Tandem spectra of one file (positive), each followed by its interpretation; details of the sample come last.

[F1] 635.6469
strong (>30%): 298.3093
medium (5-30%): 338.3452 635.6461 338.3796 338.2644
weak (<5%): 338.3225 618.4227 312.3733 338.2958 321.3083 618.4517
Candidate ion formulas, none certain: C41H83N2O2+, score 0.14. Elutes at 3.6 min.

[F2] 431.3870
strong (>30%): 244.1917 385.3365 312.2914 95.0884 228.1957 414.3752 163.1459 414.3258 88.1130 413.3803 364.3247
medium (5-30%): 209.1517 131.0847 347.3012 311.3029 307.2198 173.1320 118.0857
Fragments with one fitting formula: 173.1320 C13H17+, 131.0847 C10H11+, 118.0857 C5H12NO2+, 88.1130 C5H14N+. Elutes at 3.0 min.

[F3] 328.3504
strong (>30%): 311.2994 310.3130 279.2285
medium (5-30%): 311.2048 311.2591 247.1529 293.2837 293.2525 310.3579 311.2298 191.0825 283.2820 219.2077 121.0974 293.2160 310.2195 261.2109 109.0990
Fragments with one fitting formula: 121.0974 C4H13N2O2+. Elutes at 2.2 min.

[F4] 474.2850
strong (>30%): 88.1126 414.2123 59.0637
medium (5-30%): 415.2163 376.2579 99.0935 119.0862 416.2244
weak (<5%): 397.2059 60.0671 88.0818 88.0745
Fragments with one fitting formula: 119.0862 C9H11+, 88.1126 C5H14N+. Elutes at 0.5 min.

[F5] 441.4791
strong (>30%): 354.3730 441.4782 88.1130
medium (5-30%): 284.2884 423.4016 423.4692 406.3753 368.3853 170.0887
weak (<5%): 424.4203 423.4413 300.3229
Fragments with one fitting formula: 88.1130 C5H14N+. Candidate ion formulas, none certain: C28H61N2O+, score 0.24. Elutes at 4.9 min.

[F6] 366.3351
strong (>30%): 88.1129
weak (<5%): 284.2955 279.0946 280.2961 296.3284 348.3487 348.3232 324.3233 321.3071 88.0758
Ion formula C23H44NO2+; adduct and structure open. This scan alone may not settle the call. Estimated probability 0.91. Elutes at 4.8 min.
Chance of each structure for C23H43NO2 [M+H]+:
- N-pentyl-11-[(2S,3R)-3-pentyloxiran-2-yl]undec-9-enamide, CCCCCNC(=O)CCCCCCCC=CCC1OC1CCCCC, p=0.21
- something else, p=0.79

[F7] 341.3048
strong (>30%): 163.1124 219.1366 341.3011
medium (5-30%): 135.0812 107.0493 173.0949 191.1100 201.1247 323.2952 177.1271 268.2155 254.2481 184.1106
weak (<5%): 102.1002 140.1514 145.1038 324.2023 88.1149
Fragment formulas: 323.2952 C21H39O2+, 177.1271 C12H17O+, 163.1124 C11H15O+, 135.0812 C9H11O+, 107.0493 C7H7O+. Ion formula probably C21H41O3+. Estimated probability 0.80. Elutes at 1.5 min.

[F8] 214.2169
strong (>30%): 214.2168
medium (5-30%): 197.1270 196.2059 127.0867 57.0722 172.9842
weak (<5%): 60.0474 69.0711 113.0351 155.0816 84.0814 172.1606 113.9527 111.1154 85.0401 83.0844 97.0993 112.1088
Neutral losses: H2O to 196.2059. Fragments with one fitting formula: 84.0814 C5H10N+. Often a marker: 84.0814 (lysine or pipecolate immonium); isomers are possible. Elutes at 1.0 min.

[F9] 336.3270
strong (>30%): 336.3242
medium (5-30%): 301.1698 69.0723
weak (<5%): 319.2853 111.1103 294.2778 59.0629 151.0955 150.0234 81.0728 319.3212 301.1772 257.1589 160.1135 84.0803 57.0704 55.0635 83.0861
Fragments with one fitting formula: 84.0803 C5H10N+, 83.0861 C6H11+, 57.0704 C4H9+. Often a marker: 84.0803 (lysine or pipecolate immonium); isomers are possible. Elutes at 3.4 min.

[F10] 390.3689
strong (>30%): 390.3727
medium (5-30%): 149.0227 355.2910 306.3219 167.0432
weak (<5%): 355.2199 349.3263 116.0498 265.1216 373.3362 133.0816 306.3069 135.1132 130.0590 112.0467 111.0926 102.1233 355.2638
Fragments with one fitting formula: 116.0498 C8H6N+, 111.0926 C6H11N2+. Elutes at 4.7 min.

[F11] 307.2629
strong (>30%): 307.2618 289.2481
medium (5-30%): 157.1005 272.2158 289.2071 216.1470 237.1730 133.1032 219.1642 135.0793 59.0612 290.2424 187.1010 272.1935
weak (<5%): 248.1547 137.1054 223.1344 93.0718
Ion formula probably C20H35O2+. Elutes at 1.4 min.

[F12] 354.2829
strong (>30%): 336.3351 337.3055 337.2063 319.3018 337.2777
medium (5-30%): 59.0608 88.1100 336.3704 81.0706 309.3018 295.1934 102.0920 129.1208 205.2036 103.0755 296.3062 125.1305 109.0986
Fragments with one fitting formula: 103.0755 C5H11O2+, 102.0920 C5H12NO+, 81.0706 C6H9+, 59.0608 C2H7N2+. Elutes at 2.4 min.

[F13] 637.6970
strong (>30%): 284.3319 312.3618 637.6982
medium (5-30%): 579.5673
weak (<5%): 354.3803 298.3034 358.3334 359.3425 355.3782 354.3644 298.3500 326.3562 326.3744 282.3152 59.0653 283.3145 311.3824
Candidate ion formulas, none certain: C42H89N2O+, score 0.57. If right, neutral C42H88N2O, [M+H]+. Assuming C42H89N2O+: main product ions: 312.3618 C21H46N+, 284.3319 C19H42N+. Elutes at 5.6 min.

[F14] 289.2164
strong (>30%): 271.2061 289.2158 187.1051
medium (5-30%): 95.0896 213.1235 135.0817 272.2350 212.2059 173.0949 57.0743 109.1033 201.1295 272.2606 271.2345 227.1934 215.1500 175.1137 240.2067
Neutral losses: H2O to 271.2061. Ion formula probably C19H29O2+. Elutes at 1.5 min.

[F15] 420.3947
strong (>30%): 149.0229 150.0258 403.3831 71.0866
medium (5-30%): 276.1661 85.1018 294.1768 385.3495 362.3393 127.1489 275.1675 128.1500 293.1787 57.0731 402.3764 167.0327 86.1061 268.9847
Fragments with one fitting formula: 127.1489 C9H19+, 85.1018 C6H13+. Elutes at 4.7 min.

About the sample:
Species: Mus musculus
This injection: strain: C57BL/6; material: dorsal root ganglia; treatment: control diet; time: 16 weeks of age
Dataset: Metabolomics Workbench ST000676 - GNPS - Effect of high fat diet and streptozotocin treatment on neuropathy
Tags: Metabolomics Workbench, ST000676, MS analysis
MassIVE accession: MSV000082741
